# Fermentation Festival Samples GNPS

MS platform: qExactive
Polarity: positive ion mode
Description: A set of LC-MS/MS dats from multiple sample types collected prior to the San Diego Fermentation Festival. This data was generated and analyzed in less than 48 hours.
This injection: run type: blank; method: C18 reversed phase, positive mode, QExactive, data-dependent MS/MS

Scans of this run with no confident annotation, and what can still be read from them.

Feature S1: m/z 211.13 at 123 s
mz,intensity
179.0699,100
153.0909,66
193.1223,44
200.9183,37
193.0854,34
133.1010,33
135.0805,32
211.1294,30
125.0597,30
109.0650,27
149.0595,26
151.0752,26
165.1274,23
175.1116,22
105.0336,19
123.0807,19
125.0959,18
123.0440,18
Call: Small ions: 135.0805 C9H11O+.

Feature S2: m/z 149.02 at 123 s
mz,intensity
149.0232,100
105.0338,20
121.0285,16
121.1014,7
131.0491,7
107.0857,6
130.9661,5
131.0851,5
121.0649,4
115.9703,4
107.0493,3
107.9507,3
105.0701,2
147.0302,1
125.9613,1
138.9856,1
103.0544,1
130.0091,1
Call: Unknown.

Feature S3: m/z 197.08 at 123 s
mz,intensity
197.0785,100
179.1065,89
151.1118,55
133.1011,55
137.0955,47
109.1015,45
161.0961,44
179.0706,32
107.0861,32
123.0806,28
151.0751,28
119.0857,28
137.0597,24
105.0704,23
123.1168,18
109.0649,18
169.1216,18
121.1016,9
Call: Small ions: 123.0806 C8H11O+, 121.1016 C9H13+, 119.0857 C9H11+, 109.1015 C8H13+, 109.0649 C7H9O+, 107.0861 C8H11+, 105.0704 C8H9+.
